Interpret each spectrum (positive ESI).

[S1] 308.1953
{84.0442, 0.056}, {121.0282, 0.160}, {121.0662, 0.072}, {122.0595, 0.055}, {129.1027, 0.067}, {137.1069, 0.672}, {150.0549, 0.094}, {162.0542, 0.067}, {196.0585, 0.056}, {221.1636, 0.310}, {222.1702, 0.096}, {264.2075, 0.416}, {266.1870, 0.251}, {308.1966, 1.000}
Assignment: Ion C16H26N3O3+, likely [M+H]+ of C16H25N3O3; structure open. This scan alone may not settle the call. Eluted at 1.4 min.
Peaks: 84.0442: C4H6NO+; 121.0282: C7H5O2+ (C9H21N3O lost); 122.0595: C7H8NO+ (C9H18N2O2 lost); 129.1027: C6H13N2O+ (C10H13NO2 lost); 137.1069: C8H13N2+ (C8H13NO3 lost); 150.0549: C8H8NO2+ (C8H18N2O lost); 162.0542: C9H8NO2+ (C7H18N2O lost); 221.1636: C13H21N2O+ (C3H5NO2 lost); 222.1702: C13H22N2O+•; 264.2075: C15H26N3O+ (CO2 lost); 308.1966: precursor

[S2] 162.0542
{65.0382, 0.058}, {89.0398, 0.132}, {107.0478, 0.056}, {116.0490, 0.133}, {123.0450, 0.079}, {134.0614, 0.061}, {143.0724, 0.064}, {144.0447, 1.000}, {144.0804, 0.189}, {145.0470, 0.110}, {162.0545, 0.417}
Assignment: Ion C9H8NO2+, likely [M+H]+ of C9H7NO2; structure open. This scan alone may not settle the call. Eluted at 1.7 min.
Peaks: 65.0382: C5H5+ (C4H3NO2 lost); 107.0478: C7H7O+ (C2HNO lost); 116.0490: C8H6N+ (CH2O2 lost); 144.0447: C9H6NO+ (H2O lost); 162.0545: precursor
Chance of each structure for C9H7NO2 [M+H]+: 2,8-Quinolinediol, O=c1ccc2cccc(O)c2[nH]1 (7%); quinoline-2,6-diol, Oc1ccc2nc(O)ccc2c1 (7%); 2,4-Quinolinediol, Oc1cc(O)c2ccccc2n1 (5%); 1,5-isoquinolinediol, O=c1[nH]ccc2c(O)cccc12 (5%); 7-hydroxy-1H-quinolin-2-one, O=c1ccc2ccc(O)cc2[nH]1 (3%); other (73%)

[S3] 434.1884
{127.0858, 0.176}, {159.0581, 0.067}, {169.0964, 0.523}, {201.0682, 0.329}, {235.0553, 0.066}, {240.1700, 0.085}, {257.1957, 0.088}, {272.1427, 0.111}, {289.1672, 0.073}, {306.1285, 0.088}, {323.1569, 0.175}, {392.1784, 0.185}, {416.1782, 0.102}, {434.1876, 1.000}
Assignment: Ion C17H32N5O4S2+, likely [M+H]+ of C17H31N5O4S2; structure open. This scan alone may not settle the call. Eluted at 0.6 min.
Peaks: 127.0858: C6H11N2O+; 159.0581: C6H11N2OS+; 169.0964: C8H13N2O2+; 240.1700: C12H22N3O2+ (C5H10N2O2S2 lost); 257.1957: C12H25N4O2+ (C5H7NO2S2 lost); 289.1672: C12H25N4O2S+ (C5H7NO2S lost); 306.1285: C12H24N3O2S2+ (C5H8N2O2 lost); 392.1784: C15H30N5O3S2+ (C2H2O lost); 416.1782: C17H30N5O3S2+ (H2O lost); 434.1876: precursor

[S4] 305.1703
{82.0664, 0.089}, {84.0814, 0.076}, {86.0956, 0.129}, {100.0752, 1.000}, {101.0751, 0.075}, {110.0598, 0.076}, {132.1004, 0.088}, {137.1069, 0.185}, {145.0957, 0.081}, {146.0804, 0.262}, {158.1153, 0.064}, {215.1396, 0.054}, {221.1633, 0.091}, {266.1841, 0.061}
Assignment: Ion C13H25N2O6+, likely [M+H]+ of C13H24N2O6; structure open. Eluted at 1.6 min.
Peaks: 84.0814: C5H10N+; 86.0956: C5H12N+; 100.0752: C5H10NO+; 110.0598: C6H8NO+ (C7H17NO5 lost); 132.1004: C6H14NO2+ (C7H11NO4 lost); 137.1069: C8H13N2+ (C5H12O6 lost); 145.0957: C6H13N2O2+ (C7H12O4 lost); 146.0804: C6H12NO3+ (C7H13NO3 lost); 215.1396: C10H19N2O3+ (C3H6O3 lost)

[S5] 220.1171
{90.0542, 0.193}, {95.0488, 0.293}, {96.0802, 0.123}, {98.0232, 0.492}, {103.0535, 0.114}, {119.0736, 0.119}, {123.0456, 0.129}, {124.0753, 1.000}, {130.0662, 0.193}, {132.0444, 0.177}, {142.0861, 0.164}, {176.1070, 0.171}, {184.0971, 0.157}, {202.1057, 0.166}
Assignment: [M+H]+ of C9H17NO5, probably pantothenic acid, CC(C)(CO)C(O)C(=O)NCCC(=O)O. Likely class: Organooxygen compounds. Eluted at 0.9 min.
Peaks: 90.0542: C3H8NO2+ (C6H10O3 lost); 95.0488: C6H7O+ (C3H11NO4 lost); 96.0802: C6H10N+ (C3H8O5 lost); 98.0232: C4H4NO2+ (C5H14O3 lost); 103.0535: C8H7+ (CH11NO5 lost); 124.0753: C7H10NO+ (C2H8O4 lost); 132.0444: C8H6NO+ (CH12O4 lost); 142.0861: C7H12NO2+ (C2H6O3 lost); 184.0971: C9H14NO3+ (2 H2O lost); 202.1057: C9H16NO4+ (H2O lost)
Chance of each structure for C9H17NO5 [M+H]+: pantothenic acid, CC(C)(CO)C(O)C(=O)NCCC(=O)O (88%); other (12%)

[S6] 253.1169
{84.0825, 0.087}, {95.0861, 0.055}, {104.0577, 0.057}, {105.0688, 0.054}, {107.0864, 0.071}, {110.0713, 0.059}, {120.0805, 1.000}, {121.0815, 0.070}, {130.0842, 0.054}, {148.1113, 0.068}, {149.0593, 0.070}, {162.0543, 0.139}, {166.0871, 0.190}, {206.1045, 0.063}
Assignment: [M+H]+ of C12H16N2O4; a weak lead is Ser-phe, NC(CO)C(=O)NC(Cc1ccccc1)C(=O)O or something close to it. Eluted at 1.1 min.
Peaks: 95.0861: C7H11+ (C5H6N2O4 lost); 105.0688: C8H9+ (C4H8N2O4 lost); 120.0805: C8H10N+ (C4H7NO4 lost); 148.1113: C10H14N+ (C2H3NO4 lost); 149.0593: C9H9O2+ (C3H8N2O2 lost); 162.0543: C9H8NO2+ (C3H9NO2 lost)
Chance of each structure for C12H16N2O4 [M+H]+: Ser-phe, NC(CO)C(=O)NC(Cc1ccccc1)C(=O)O (62%); other (38%)

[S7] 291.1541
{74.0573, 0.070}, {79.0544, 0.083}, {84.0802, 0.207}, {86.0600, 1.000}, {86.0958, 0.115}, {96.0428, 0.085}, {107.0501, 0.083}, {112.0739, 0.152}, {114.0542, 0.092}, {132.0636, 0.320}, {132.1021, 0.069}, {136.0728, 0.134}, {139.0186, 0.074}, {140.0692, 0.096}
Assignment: Tentative composition C12H23N2O6+. The call may need more than this one scan. Eluted at 1.0 min.
Peaks: 79.0544: C6H7+; 84.0802: C5H10N+; 86.0600: C4H8NO+; 86.0958: C5H12N+; 96.0428: C5H6NO+ (C7H17NO5 lost); 114.0542: C5H8NO2+ (C7H15NO4 lost); 132.0636: C5H10NO3+ (C7H13NO3 lost); 132.1021: C6H14NO2+ (C6H9NO4 lost); 140.0692: C7H10NO2+ (C5H13NO4 lost)

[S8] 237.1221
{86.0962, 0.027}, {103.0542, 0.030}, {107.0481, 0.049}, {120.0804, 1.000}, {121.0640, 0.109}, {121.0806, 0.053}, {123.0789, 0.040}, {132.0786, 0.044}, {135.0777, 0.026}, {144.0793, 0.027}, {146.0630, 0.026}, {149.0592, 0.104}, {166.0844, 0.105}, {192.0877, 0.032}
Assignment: Ion C12H17N2O3+, likely [M+H]+ of C12H16N2O3; structure open. This scan alone may not settle the call. Eluted at 1.3 min.
Peaks: 107.0481: C7H7O+ (C5H10N2O2 lost); 120.0804: C8H10N+ (C4H7NO3 lost); 121.0640: C8H9O+ (C4H8N2O2 lost); 149.0592: C9H9O2+ (C3H8N2O lost); 166.0844: C9H12NO2+ (C3H5NO lost)
Chance of each structure for C12H16N2O3 [M+H]+: Ala-phe, CC(N)C(=O)NC(Cc1ccccc1)C(=O)O (14%); other (86%)

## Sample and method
Species: Mus musculus
Mass spectrometer: maXis
Preparation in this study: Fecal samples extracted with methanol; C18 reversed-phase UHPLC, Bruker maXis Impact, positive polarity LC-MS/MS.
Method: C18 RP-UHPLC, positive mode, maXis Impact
Extract: methanol
Material: feces
Data set: SEED Mouse Fecal
Tags: mouse, fecal, SEED
MassIVE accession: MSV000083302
